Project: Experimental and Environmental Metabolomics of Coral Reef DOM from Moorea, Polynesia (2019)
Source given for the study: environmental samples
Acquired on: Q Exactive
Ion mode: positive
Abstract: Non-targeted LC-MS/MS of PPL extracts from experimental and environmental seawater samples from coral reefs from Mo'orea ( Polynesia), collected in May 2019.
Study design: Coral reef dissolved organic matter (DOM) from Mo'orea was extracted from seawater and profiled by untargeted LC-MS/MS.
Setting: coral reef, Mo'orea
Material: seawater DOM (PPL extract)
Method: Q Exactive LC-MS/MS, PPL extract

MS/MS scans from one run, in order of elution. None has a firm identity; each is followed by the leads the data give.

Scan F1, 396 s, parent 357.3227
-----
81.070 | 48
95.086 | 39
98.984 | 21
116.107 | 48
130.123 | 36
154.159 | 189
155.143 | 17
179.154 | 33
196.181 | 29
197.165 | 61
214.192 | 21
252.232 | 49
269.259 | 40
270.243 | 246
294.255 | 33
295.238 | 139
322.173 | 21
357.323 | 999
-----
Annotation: Small ions: 155.143 C10H19O+, 154.159 C10H20N+, 130.123 C7H16NO+, 116.107 C6H14NO+, 95.086 C7H11+, 81.070 C6H9+. Ranked ion formulas (unconfirmed): C19H41N4O2+ (score 0.16, explains 84%). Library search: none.

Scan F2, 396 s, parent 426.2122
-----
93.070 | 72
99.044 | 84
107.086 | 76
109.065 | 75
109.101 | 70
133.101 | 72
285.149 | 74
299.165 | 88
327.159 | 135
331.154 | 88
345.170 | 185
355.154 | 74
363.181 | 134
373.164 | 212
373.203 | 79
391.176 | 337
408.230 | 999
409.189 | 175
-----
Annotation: Likely formula C21H28O8 ([M+NH4]+, ion C21H32NO8+).

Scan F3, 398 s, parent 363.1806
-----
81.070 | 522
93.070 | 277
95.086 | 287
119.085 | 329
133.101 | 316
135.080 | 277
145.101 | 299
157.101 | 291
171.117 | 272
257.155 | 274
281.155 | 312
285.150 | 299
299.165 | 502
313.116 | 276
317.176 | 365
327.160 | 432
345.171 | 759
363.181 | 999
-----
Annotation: Likely formula C20H26O6 ([M+H]+, ion C20H27O6+). (p = 0.92).
Annotated peaks: 363.181: precursor | 281.155: C19H21O2+ (loss of CH6O4) | 257.155: C17H21O2+ | 171.117: C13H15+ | 157.101: C12H13+ | 145.101: C11H13+ | 135.080: C9H11O+ | 133.101: C10H13+ | 119.085: C9H11+ | 95.086: C7H11+ | 93.070: C7H9+ | 81.070: C6H9+

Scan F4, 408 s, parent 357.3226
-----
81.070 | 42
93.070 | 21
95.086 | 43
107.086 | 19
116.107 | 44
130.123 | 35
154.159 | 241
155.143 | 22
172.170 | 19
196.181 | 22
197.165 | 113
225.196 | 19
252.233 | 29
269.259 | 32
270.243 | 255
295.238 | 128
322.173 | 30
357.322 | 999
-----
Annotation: Small ions: 172.170 C10H22NO+, 155.143 C10H19O+, 154.159 C10H20N+, 130.123 C7H16NO+, 116.107 C6H14NO+, 107.086 C8H11+, 95.086 C7H11+, 93.070 C7H9+, 81.070 C6H9+. Ranked ion formulas (unconfirmed): C19H41N4O2+ (score 0.26, explains 81%). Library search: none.

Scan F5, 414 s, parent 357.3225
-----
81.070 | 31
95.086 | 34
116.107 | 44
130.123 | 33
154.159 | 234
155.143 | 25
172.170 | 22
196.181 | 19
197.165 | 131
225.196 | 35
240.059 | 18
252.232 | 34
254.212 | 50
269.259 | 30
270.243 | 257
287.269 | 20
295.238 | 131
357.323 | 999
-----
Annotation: Small ions: 172.170 C10H22NO+, 155.143 C10H19O+, 154.159 C10H20N+, 130.123 C7H16NO+, 116.107 C6H14NO+, 95.086 C7H11+, 81.070 C6H9+. Ranked ion formulas (unconfirmed): C19H41N4O2+ (score 0.29, explains 86%). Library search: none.

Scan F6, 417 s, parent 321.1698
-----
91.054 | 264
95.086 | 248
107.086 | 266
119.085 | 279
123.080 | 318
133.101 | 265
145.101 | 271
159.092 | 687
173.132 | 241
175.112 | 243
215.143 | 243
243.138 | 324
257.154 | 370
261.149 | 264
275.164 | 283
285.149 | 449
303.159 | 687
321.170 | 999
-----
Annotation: Composition C18H25O5+; not identified further. (p = 0.97).
Annotated peaks: 321.170: precursor | 303.159: C18H23O4+ (loss of H2O) | 285.149: C18H21O3+ (loss of 2 H2O) | 275.164: C17H23O3+ (loss of CH2O2) | 261.149: C16H21O3+ (loss of C2H4O2) | 257.154: C17H21O2+ (loss of CH2O2 + H2O) | 243.138: C16H19O2+ (loss of C2H6O3) | 215.143: C15H19O+ | 175.112: C12H15O+ | 173.132: C13H17+ | 145.101: C11H13+ | 133.101: C10H13+ | 123.080: C8H11O+ | 119.085: C9H11+ | 107.086: C8H11+ | 95.086: C7H11+ | 91.054: C7H7+

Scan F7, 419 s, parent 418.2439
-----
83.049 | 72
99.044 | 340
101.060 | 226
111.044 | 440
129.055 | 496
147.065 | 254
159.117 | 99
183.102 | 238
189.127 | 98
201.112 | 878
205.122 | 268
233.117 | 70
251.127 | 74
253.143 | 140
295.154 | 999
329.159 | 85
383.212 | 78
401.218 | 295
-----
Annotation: Composition C20H36NO8+; not identified further. (p = 0.98).
Annotated peaks: 401.218: C20H33O8+ (loss of NH3) | 329.159: C16H25O7+ (loss of C4H11NO) | 253.143: C14H21O4+ | 205.122: C13H17O2+ | 201.112: C10H17O4+ | 189.127: C13H17O+ | 183.102: C10H15O3+ | 159.117: C12H15+ | 147.065: C6H11O4+ | 129.055: C6H9O3+ | 111.044: C6H7O2+ | 101.060: C5H9O2+ | 99.044: C5H7O2+ | 83.049: C5H7O+

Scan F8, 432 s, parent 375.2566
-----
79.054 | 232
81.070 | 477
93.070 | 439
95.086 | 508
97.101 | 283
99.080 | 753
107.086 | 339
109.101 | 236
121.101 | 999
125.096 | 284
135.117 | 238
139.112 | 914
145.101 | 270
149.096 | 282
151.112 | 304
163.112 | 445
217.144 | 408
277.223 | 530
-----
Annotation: Ranked ion formulas (unconfirmed): C20H39O4S+ (score 0.67, explains 94%). If right, neutral C20H38O4S, [M+H]+. Under C20H39O4S+: peaks explained: 217.144 C11H21O4+, 163.112 C11H15O+, 151.112 C10H15O+, 149.096 C10H13O+, 145.101 C11H13+, 139.112 C9H15O+, 135.117 C10H15+, 125.096 C8H13O+, 121.101 C9H13+, 109.101 C8H13+, 107.086 C8H11+, 99.080 C6H11O+, 97.101 C7H13+, 95.086 C7H11+, 93.070 C7H9+, 81.070 C6H9+, 79.054 C6H7+. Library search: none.

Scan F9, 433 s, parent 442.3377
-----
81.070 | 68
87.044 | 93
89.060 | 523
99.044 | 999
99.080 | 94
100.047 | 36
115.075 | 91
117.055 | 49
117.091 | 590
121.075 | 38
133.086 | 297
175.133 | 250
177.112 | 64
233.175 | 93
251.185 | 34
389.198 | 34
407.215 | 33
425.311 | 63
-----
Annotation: [M+NH4]+ of C21H44O8; a weak lead is PPG (7), CC(O)COC(C)COC(C)COC(C)COC(C)COC(C)COC(C)CO or something close to it. (p = 0.56).
Annotated peaks: 425.311: C21H45O8+ (loss of NH3) | 233.175: C12H25O4+ | 177.112: C8H17O4+ | 175.133: C9H19O3+ | 133.086: C6H13O3+ | 117.091: C6H13O2+ | 117.055: C5H9O3+ | 115.075: C6H11O2+ | 99.080: C6H11O+ | 99.044: C5H7O2+ | 89.060: C4H9O2+ | 87.044: C4H7O2+ | 81.070: C6H9+

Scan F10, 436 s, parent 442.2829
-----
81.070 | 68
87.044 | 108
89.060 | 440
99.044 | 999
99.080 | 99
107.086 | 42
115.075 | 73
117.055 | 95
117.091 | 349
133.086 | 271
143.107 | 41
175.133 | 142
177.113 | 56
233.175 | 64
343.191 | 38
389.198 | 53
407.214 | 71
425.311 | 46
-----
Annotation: Ion formula probably C20H44NO7S+. This ion alone may not settle the call. (p = 0.66).
Annotated peaks: 233.175: C12H25O4+ | 177.113: C8H17O4+ | 175.133: C9H19O3+ | 143.107: C8H15O2+ | 133.086: C6H13O3+ | 117.091: C6H13O2+ | 117.055: C5H9O3+ | 115.075: C6H11O2+ | 107.086: C8H11+ | 99.080: C6H11O+ | 99.044: C5H7O2+ | 89.060: C4H9O2+ | 87.044: C4H7O2+ | 81.070: C6H9+

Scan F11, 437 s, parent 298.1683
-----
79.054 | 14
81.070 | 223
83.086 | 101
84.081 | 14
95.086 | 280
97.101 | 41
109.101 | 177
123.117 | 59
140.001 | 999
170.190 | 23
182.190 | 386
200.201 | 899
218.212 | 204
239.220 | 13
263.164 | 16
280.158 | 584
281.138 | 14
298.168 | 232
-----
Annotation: Likely formula C12H27NO5S ([M+H]+, ion C12H28NO5S+). (p = 0.86).
Annotated peaks: 298.168: precursor | 280.158: C12H26NO4S+ (loss of H2O) | 218.212: C12H28NO2+ (loss of SO3) | 200.201: C12H26NO+ (loss of H2O4S) | 140.001: C2H6NO4S+ | 123.117: C9H15+ | 109.101: C8H13+ | 97.101: C7H13+ | 95.086: C7H11+ | 83.086: C6H11+ | 81.070: C6H9+

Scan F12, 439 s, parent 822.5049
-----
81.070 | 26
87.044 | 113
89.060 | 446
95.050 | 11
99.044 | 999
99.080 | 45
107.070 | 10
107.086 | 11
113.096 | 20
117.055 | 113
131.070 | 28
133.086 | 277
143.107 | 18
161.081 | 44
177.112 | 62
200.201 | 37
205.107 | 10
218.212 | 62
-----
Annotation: Likely formula C37H72O18 ([M+NH4]+, ion C37H76NO18+). (p = 0.90).
Annotated peaks: 218.212: C12H28NO2+ | 177.112: C8H17O4+ | 161.081: C7H13O4+ | 133.086: C6H13O3+ | 117.055: C5H9O3+ | 99.080: C6H11O+ | 99.044: C5H7O2+ | 89.060: C4H9O2+ | 87.044: C4H7O2+

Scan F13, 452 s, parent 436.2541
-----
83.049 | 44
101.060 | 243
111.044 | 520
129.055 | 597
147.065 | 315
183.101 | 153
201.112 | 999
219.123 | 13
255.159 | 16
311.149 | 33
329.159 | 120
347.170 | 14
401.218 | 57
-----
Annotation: [M+NH4]+ of C20H34O9; best candidate, uncertain: (AA-BD)2 linear, O=C(O)CCCCC(=O)OCCCCOC(=O)CCCCC(=O)OCCCCO. Class: Hydroxy acids and derivatives. (p = 0.63).
Chance of each structure for C20H34O9 [M+NH4]+: 0.63 (AA-BD)2 linear, O=C(O)CCCCC(=O)OCCCCOC(=O)CCCCC(=O)OCCCCO | 0.37 something else
Annotated peaks: 401.218: C20H33O8+ (loss of H2O + NH3) | 201.112: C10H17O4+ | 183.101: C10H15O3+ | 147.065: C6H11O4+ | 129.055: C6H9O3+ | 111.044: C6H7O2+ | 101.060: C5H9O2+ | 83.049: C5H7O+

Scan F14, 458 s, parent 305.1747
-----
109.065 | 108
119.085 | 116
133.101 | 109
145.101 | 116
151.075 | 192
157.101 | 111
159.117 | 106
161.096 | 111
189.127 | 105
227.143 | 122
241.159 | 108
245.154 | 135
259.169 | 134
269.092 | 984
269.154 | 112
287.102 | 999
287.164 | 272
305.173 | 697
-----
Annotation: Composition C18H25O4+; not identified further. (p = 1.00).
Annotated peaks: 305.173: precursor | 287.164: C18H23O3+ (loss of H2O) | 269.154: C18H21O2+ (loss of 2 H2O) | 259.169: C17H23O2+ (loss of CH2O2) | 245.154: C16H21O2+ (loss of C2H4O2) | 241.159: C17H21O+ (loss of CH2O2 + H2O) | 227.143: C16H19O+ (loss of C2H6O3) | 189.127: C13H17O+ | 161.096: C11H13O+ | 159.117: C12H15+ | 157.101: C12H13+ | 151.075: C9H11O2+ | 145.101: C11H13+ | 133.101: C10H13+ | 119.085: C9H11+ | 109.065: C7H9O+

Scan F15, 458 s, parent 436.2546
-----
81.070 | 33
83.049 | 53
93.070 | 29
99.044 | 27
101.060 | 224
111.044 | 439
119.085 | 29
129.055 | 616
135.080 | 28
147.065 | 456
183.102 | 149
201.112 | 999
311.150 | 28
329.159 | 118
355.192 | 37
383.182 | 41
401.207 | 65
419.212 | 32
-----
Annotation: [M+NH4]+ of C20H34O9; best candidate, uncertain: (AA-BD)2 linear, O=C(O)CCCCC(=O)OCCCCOC(=O)CCCCC(=O)OCCCCO. Class: Hydroxy acids and derivatives. (p = 0.61).
Chance of each structure for C20H34O9 [M+NH4]+: 0.61 (AA-BD)2 linear, O=C(O)CCCCC(=O)OCCCCOC(=O)CCCCC(=O)OCCCCO | 0.39 something else
Annotated peaks: 201.112: C10H17O4+ | 183.102: C10H15O3+ | 147.065: C6H11O4+ | 129.055: C6H9O3+ | 111.044: C6H7O2+ | 101.060: C5H9O2+ | 83.049: C5H7O+

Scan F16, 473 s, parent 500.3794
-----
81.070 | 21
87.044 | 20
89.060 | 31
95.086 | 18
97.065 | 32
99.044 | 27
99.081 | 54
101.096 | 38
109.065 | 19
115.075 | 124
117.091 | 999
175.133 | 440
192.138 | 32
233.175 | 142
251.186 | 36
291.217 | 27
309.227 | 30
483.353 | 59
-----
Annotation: [M+NH4]+ of C24H50O9, probably PPG (8), CC(O)COC(C)COC(C)COC(C)COC(C)COC(C)COC(C)COC(C)CO. Class: Organooxygen compounds. (p = 0.76).
Chance of each structure for C24H50O9 [M+NH4]+: 0.76 PPG (8), CC(O)COC(C)COC(C)COC(C)COC(C)COC(C)COC(C)COC(C)CO | 0.05 OCCCOCCCOCCCOCCCOCCCOCCCOCCCOCCCO | 0.04 CC(O)COC(C)COC(C)COC(C)COCC(C)OCC(C)OCC(C)OCC(C)O | 0.15 something else
Annotated peaks: 483.353: C24H51O9+ (loss of NH3) | 233.175: C12H25O4+ | 175.133: C9H19O3+ | 117.091: C6H13O2+ | 115.075: C6H11O2+ | 99.081: C6H11O+

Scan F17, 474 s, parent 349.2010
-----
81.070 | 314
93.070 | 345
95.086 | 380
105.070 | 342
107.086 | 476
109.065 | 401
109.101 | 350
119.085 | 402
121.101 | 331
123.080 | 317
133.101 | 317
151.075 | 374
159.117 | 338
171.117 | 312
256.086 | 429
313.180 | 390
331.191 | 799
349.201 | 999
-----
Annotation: Likely formula C20H28O5 ([M+H]+, ion C20H29O5+). (p = 0.88).
Annotated peaks: 349.201: precursor | 331.191: C20H27O4+ (loss of H2O) | 313.180: C20H25O3+ (loss of 2 H2O) | 171.117: C13H15+ | 159.117: C12H15+ | 151.075: C9H11O2+ | 133.101: C10H13+ | 123.080: C8H11O+ | 121.101: C9H13+ | 119.085: C9H11+ | 109.101: C8H13+ | 109.065: C7H9O+ | 107.086: C8H11+ | 105.070: C8H9+ | 95.086: C7H11+ | 93.070: C7H9+ | 81.070: C6H9+

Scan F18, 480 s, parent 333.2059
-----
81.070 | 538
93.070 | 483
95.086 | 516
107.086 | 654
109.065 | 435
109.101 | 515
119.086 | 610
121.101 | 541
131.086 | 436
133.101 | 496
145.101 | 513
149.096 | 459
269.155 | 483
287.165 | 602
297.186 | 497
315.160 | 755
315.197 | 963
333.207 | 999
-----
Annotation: Composition C20H29O4+; not identified further. (p = 1.00).
Annotated peaks: 333.207: precursor | 287.165: C18H23O3+ (loss of C2H6O) | 269.155: C18H21O2+ (loss of C2H8O2) | 149.096: C10H13O+ | 145.101: C11H13+ | 133.101: C10H13+ | 131.086: C10H11+ | 121.101: C9H13+ | 119.086: C9H11+ | 109.101: C8H13+ | 109.065: C7H9O+ | 107.086: C8H11+ | 95.086: C7H11+ | 93.070: C7H9+ | 81.070: C6H9+

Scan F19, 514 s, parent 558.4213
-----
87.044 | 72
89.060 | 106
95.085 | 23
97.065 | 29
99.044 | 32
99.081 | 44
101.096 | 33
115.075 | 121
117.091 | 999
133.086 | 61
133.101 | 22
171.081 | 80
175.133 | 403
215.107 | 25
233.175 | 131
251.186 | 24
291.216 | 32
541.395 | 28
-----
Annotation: [M+NH4]+ of C27H56O10; best candidate, uncertain: PPG (9), CC(O)COC(C)COC(C)COC(C)COC(C)COC(C)COC(C)COC(C)COC(C)CO. Class: Organooxygen compounds. (p = 0.65).
Chance of each structure for C27H56O10 [M+NH4]+: 0.65 PPG (9), CC(O)COC(C)COC(C)COC(C)COC(C)COC(C)COC(C)COC(C)COC(C)CO | 0.35 something else
Annotated peaks: 233.175: C12H25O4+ | 175.133: C9H19O3+ | 171.081: C12H11O+ | 133.086: C6H13O3+ | 117.091: C6H13O2+ | 115.075: C6H11O2+ | 99.081: C6H11O+ | 89.060: C4H9O2+ | 87.044: C4H7O2+

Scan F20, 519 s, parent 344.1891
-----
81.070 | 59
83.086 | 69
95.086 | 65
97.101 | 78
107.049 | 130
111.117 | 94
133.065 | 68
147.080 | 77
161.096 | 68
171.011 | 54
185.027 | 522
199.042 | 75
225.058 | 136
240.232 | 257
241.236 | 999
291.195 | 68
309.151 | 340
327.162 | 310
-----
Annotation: Composition C17H30NO4S+; not identified further. This scan alone may not settle the call. (p = 0.96).
Annotated peaks: 327.162: C17H27O4S+ (loss of NH3) | 309.151: C17H25O3S+ (loss of H2O + NH3) | 240.232: C15H30NO+ | 199.042: C9H11O3S+ | 185.027: C8H9O3S+ | 171.011: C7H7O3S+ | 161.096: C11H13O+ | 147.080: C10H11O+ | 133.065: C9H9O+ | 111.117: C8H15+ | 107.049: C7H7O+ | 97.101: C7H13+ | 95.086: C7H11+ | 83.086: C6H11+ | 81.070: C6H9+

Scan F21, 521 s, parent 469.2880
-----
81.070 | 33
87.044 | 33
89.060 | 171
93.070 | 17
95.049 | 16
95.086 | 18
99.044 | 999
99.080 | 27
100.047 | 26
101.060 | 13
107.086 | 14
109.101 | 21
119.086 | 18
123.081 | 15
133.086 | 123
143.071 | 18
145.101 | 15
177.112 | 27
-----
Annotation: Small ions: 133.086 C6H13O3+, 99.044 C5H7O2+, 89.060 C4H9O2+. No confident formula. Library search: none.

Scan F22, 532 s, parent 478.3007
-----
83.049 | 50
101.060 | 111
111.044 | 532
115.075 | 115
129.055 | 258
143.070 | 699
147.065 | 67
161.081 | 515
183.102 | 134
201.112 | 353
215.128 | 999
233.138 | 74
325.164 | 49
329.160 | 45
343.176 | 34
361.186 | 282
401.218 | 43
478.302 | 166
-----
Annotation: Likely formula C23H40O9 ([M+NH4]+, ion C23H44NO9+). (p = 0.89).
Annotated peaks: 478.302: precursor | 401.218: C20H33O8+ (loss of C3H11NO) | 361.186: C17H29O8+ | 233.138: C11H21O5+ | 215.128: C11H19O4+ | 201.112: C10H17O4+ | 183.102: C10H15O3+ | 161.081: C7H13O4+ | 147.065: C6H11O4+ | 143.070: C7H11O3+ | 129.055: C6H9O3+ | 115.075: C6H11O2+ | 111.044: C6H7O2+ | 101.060: C5H9O2+ | 83.049: C5H7O+

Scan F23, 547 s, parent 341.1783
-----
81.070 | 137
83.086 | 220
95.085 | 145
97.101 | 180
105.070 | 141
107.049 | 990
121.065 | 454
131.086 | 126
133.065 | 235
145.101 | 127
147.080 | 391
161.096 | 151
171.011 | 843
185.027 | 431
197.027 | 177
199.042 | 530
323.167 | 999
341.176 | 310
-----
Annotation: Ion formula probably C18H29O4S+. This scan alone may not settle the call. (p = 0.75).
Annotated peaks: 341.176: precursor | 323.167: C18H27O3S+ (loss of H2O) | 199.042: C9H11O3S+ | 197.027: C9H9O3S+ | 185.027: C8H9O3S+ | 171.011: C7H7O3S+ | 161.096: C11H13O+ | 147.080: C10H11O+ | 145.101: C11H13+ | 133.065: C9H9O+ | 131.086: C10H11+ | 121.065: C8H9O+ | 107.049: C7H7O+ | 105.070: C8H9+ | 97.101: C7H13+ | 95.085: C7H11+ | 83.086: C6H11+ | 81.070: C6H9+

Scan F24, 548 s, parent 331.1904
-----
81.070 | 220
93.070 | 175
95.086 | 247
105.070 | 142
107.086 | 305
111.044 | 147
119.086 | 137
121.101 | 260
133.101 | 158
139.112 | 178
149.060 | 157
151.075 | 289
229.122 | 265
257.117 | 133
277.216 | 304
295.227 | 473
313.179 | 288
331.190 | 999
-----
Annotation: Composition C20H27O4+; not identified further. (p = 1.00).
Annotated peaks: 331.190: precursor | 313.179: C20H25O3+ (loss of H2O) | 257.117: C16H17O3+ (loss of C4H10O) | 229.122: C15H17O2+ | 151.075: C9H11O2+ | 149.060: C9H9O2+ | 139.112: C9H15O+ | 133.101: C10H13+ | 121.101: C9H13+ | 119.086: C9H11+ | 111.044: C6H7O2+ | 107.086: C8H11+ | 105.070: C8H9+ | 95.086: C7H11+ | 93.070: C7H9+ | 81.070: C6H9+

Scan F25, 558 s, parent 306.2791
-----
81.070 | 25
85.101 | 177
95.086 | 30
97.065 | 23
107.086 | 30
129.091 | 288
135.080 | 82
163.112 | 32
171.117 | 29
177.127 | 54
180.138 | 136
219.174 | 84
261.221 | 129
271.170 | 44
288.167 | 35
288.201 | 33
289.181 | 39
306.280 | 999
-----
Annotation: Ion formula probably C20H36NO+. (p = 0.82).
Annotated peaks: 306.280: precursor | 261.221: C18H29O+ (loss of C2H7N) | 219.174: C15H23O+ (loss of C5H13N) | 180.138: C11H18NO+ | 177.127: C12H17O+ | 163.112: C11H15O+ | 135.080: C9H11O+ | 107.086: C8H11+ | 97.065: C6H9O+ | 95.086: C7H11+ | 85.101: C6H13+ | 81.070: C6H9+
